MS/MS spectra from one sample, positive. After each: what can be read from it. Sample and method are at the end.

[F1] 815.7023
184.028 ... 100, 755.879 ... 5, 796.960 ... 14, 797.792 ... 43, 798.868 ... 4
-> Ion formula probably C47H96N2O6P+. Eluted at 1487 s.

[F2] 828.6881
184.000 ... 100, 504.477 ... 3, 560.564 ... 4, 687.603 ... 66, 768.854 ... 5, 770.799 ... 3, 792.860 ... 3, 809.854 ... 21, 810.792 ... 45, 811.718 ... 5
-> Ion formula probably C48H95NO7P+. A better scan would help confirm this. Eluted at 1490 s.

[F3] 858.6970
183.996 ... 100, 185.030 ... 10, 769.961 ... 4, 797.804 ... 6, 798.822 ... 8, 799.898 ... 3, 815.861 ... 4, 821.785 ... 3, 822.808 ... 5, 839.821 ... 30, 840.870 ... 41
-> Likely formula C49H96NO8P ([M+H]+, ion C49H97NO8P+). A better scan would help confirm this. (p = 0.82). Eluted at 1492 s.

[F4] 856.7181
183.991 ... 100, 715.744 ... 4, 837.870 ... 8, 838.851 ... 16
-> Ion formula probably C50H99NO7P+. A better scan would help confirm this. Eluted at 1493 s.

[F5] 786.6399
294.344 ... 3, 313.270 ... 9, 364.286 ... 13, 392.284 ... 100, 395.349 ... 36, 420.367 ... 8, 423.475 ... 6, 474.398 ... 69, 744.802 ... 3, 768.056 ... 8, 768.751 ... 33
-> Ion formula probably C45H89NO7P+. Eluted at 1494 s.

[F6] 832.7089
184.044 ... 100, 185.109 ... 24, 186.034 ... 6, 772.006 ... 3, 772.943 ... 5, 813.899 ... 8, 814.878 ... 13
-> Ion formula probably C48H97NO7P+. What was isolated is the M+2 isotope of that ion. (p = 0.63). Eluted at 1494 s.

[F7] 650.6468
266.286 ... 18 = C18H36N+, 284.296 ... 36 = C18H38NO+, 302.307 ... 9 = C18H40NO2+, 366.375 ... 3, 614.626 ... 6 = C42H80NO+, 632.637 ... 100 = C42H82NO2+, 650.649 ... 3 = C42H84NO3+ precursor
-> Tentatively the lipid Cer 42:1;O2 (C42H83NO3, [M+H]+). (p = 0.67). Eluted at 1495 s.

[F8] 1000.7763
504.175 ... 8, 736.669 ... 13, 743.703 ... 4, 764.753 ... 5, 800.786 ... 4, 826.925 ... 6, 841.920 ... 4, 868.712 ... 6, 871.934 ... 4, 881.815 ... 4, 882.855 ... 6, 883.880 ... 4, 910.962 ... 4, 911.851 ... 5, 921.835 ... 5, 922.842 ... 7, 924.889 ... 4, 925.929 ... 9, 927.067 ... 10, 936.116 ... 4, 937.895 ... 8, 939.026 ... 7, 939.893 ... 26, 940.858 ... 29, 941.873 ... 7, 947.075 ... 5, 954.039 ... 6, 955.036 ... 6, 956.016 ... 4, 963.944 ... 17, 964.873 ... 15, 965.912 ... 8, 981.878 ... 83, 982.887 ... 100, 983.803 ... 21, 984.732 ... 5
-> Ion formula probably C60H107NO8P+. A better scan would help confirm this. Some main peaks are unassigned, so the spectrum may be mixed. Eluted at 1495 s.

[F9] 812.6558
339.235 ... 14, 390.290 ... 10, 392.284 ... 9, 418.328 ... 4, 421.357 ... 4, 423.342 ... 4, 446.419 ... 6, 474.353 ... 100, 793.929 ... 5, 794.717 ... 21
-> Composition C47H91NO7P+; not identified further. A better scan would help confirm this. Eluted at 1496 s.

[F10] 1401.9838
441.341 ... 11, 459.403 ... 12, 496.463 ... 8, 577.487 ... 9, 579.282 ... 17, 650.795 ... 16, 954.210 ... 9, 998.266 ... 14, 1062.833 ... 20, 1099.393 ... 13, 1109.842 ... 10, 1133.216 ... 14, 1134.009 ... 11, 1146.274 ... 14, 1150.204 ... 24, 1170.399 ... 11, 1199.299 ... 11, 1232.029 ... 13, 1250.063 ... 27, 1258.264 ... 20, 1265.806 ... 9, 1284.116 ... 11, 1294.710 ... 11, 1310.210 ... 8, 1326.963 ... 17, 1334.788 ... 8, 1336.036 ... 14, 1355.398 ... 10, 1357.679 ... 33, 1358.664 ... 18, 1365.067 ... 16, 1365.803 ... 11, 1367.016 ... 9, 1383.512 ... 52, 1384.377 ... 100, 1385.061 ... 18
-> Ion formula probably C77H143O17P2+. Another ion of the same compound would help confirm this. Some main peaks are unassigned, so the spectrum may be mixed. Eluted at 1497 s.

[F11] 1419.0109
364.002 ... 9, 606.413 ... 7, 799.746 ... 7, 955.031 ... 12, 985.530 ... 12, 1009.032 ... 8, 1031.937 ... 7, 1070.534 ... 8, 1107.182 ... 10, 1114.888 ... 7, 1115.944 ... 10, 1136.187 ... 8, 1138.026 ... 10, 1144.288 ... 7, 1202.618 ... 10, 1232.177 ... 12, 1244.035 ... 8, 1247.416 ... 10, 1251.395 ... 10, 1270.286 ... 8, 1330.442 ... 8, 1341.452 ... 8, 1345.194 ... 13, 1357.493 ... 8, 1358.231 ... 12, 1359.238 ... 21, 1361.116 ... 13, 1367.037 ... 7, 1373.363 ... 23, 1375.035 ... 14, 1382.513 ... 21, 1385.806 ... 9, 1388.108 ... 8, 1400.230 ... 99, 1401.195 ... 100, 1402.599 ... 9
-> Ion formula probably C77H146NO17P2+. Some main peaks are unassigned, so the spectrum may be mixed. Eluted at 1498 s.

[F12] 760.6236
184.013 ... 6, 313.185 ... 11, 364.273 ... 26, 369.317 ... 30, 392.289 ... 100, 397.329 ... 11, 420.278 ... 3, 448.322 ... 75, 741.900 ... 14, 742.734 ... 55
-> Ion formula probably C43H87NO7P+. A better scan would help confirm this. Eluted at 1499 s.

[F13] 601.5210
91.055 ... 6 = C7H7+, 93.070 ... 24 = C7H9+, 95.086 ... 100 = C7H11+, 97.065 ... 6 = C6H9O+, 97.102 ... 39 = C7H13+, 99.081 ... 4 = C6H11O+, 105.070 ... 6 = C8H9+, 107.086 ... 24 = C8H11+, 109.102 ... 62 = C8H13+, 111.081 ... 6 = C7H11O+, 111.117 ... 19 = C8H15+, 113.097 ... 5 = C7H13O+, 119.086 ... 9 = C9H11+, 121.102 ... 44 = C9H13+, 123.117 ... 38 = C9H15+, 125.097 ... 5 = C8H13O+, 133.102 ... 13 = C10H13+, 135.117 ... 40 = C10H15+, 137.133 ... 17 = C10H17+, 139.112 ... 4 = C9H15O+, 147.117 ... 10 = C11H15+, 149.133 ... 24 = C11H17+, 151.149 ... 9 = C11H19+, 153.128 ... 8 = C10H17O+, 161.133 ... 11 = C12H17+, 163.149 ... 14 = C12H19+, 165.164 ... 6 = C12H21+, 175.149 ... 9 = C13H19+, 177.165 ... 5 = C13H21+, 245.228 ... 7 = C18H29+, 247.243 ... 11 = C18H31+, 263.238 ... 19 = C18H31O+, 264.270 ... 33, 265.252 ... 17, 265.276 ... 10, 601.521 ... 71 = C39H69O4+ precursor
-> Likely formula C39H70O5 ([M+H-H2O]+, ion C39H69O4+). (p = 0.83). Eluted at 1503 s.

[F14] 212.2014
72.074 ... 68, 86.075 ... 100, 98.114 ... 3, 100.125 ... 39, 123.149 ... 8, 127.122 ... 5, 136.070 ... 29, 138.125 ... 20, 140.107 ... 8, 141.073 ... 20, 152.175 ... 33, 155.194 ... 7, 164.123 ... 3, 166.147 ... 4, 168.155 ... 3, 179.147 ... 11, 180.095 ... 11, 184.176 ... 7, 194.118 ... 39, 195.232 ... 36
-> Ion formula probably C13H26NO+. Some main peaks are unassigned, so the spectrum may be mixed. Eluted at 1505 s.

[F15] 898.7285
184.037 ... 100 = C8H8O5+•, 634.620 ... 4, 837.890 ... 5, 838.881 ... 10, 840.910 ... 3, 853.022 ... 4, 861.826 ... 3, 862.882 ... 5, 879.902 ... 40, 880.892 ... 47, 881.730 ... 7
-> Ion formula probably C52H101NO8P+. A better scan would help confirm this. (p = 0.84). Eluted at 1506 s.

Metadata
Species: Homo sapiens
Mass spectrometer: LTQ Orbitrap Velos
Material: cells
Time: 24 h
Treatment: SARS-CoV-2 infection (USA-WA1/2020)
Strain: HEK293T-ACE2
Title: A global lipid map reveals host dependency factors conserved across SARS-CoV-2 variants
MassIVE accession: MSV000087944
